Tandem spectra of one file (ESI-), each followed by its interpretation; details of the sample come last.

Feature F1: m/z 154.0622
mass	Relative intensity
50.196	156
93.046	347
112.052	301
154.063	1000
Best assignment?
Best ion formula, uncertain: C6H8N3O2-. This scan alone may not settle the call. (p = 0.86). RT = 414 s Collision energy 30.
Fragment ions: 154.063: C6H8N3O2- precursor | 112.052: C4H6N3O- | 93.046: C5H5N2-

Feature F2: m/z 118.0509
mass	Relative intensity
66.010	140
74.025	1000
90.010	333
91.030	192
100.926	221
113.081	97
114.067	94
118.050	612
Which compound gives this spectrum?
[M-H]- of C4H9NO3; best candidate, uncertain: threonine, CC(O)C(N)C(=O)O. (p = 0.57) The spectrum may be mixed. RT = 414 s Collision energy 25.
Possible structures for C4H9NO3 [M-H]- (probability): threonine, CC(O)C(N)C(=O)O (0.57) | not listed (0.43)
Fragment ions: 118.050: C4H8NO3- precursor | 74.025: C2H4NO2-

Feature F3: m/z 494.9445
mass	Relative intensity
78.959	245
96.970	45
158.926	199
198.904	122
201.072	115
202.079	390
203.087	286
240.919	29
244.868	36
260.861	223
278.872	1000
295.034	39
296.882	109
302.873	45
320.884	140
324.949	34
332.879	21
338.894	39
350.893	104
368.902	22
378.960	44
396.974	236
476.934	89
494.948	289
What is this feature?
Reads as inorganic or metal-containing ion. (p = 0.80). RT = 415 s Collision energy 40.

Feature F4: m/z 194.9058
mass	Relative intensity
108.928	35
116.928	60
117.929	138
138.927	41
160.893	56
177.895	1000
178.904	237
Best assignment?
Reads as inorganic or metal-containing ion. (p = 0.80). RT = 415 s Collision energy 40.

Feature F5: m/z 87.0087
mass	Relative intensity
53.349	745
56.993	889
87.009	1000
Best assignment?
Best ion formula, uncertain: C3H3O3-. This ion alone may not settle the call. RT = 416 s Collision energy 20.

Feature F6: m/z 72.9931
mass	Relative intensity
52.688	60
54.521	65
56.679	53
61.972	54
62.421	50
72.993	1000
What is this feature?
Composition C2HO3-; not identified further. This ion alone may not settle the call. The spectrum may be mixed. RT = 417 s Collision energy 30.

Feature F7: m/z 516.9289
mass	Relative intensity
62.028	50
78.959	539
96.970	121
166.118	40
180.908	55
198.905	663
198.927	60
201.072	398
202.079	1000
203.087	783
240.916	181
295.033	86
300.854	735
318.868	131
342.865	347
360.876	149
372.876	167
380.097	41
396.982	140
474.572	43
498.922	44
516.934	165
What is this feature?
Reads as inorganic or metal-containing ion. (p = 0.65). RT = 417 s Collision energy 40.

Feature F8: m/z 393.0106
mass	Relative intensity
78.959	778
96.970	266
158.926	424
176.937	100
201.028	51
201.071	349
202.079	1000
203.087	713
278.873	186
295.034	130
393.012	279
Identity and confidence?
Losses from the precursor: H3PO4 to 295.034. Ranked ion formulas (unconfirmed): C19H12Cl2FO4- (83% of fragment height). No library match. RT = 418 s Collision energy 40.

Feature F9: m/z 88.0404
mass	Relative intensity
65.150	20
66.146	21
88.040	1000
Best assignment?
Composition C3H6NO2-; not identified further. This scan alone may not settle the call. RT = 418 s Collision energy 40.

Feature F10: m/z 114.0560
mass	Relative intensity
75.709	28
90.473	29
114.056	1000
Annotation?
Composition C5H8NO2-; not identified further. This scan alone may not settle the call. RT = 419 s Collision energy 40.

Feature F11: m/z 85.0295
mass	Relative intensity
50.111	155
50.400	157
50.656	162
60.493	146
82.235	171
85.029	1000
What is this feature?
Best ion formula, uncertain: C4H5O2-. Possibly formed in the source. The spectrum may be mixed. RT = 421 s Collision energy 10.

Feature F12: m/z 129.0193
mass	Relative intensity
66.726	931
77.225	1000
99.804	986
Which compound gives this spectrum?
Composition C5H5O4-; not identified further. This scan alone may not settle the call. Much of the strong signal is not assigned to this ion. The spectrum may be mixed. RT = 423 s Collision energy 50.

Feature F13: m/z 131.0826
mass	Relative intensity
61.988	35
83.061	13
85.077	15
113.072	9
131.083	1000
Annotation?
Composition C5H11N2O2-; not identified further. (p = 1.00). RT = 424 s Collision energy 40.
Fragment ions: 131.083: C5H11N2O2- precursor | 113.072: C5H9N2O- | 85.077: C4H9N2- | 83.061: C4H7N2-

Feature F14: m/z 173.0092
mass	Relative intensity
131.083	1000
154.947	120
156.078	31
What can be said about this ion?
Best ion formula, uncertain: C6H5O6-. Much of the strong signal is not assigned to this ion. The spectrum may be mixed. RT = 425 s Collision energy 40.

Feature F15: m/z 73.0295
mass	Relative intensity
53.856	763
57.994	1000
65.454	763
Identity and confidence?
Best ion formula, uncertain: C3H5O2-. Possibly formed in the source. Much of the strong signal is not assigned to this ion. RT = 425 s Collision energy 20.

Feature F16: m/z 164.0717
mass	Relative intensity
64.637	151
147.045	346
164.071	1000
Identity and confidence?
Ion C9H10NO2-, likely [M-H]- of C9H11NO2; structure open. This scan alone may not settle the call. (p = 0.82). RT = 426 s Collision energy 10.
Fragment ions: 164.071: C9H10NO2- precursor | 147.045: C9H7O2-

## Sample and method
Mass spectrometer: Thermo Orbitrap Exploris 120
Run type: pooled QC
Run details: material: Tumor cells; chromatography: HILIC; Atlantis Premier BEH Z-HILIC Column (2.1 × 100 mm, 1.7 μm)
Data set: Metabolic Flux Analysis of Glycolysis and the Pentose Phosphate Pathway Using U-¹³C-Glucose Stable Isotope Tracing in Wild-type and sgTIGAR HT-29 Cl.16E Cells
Repository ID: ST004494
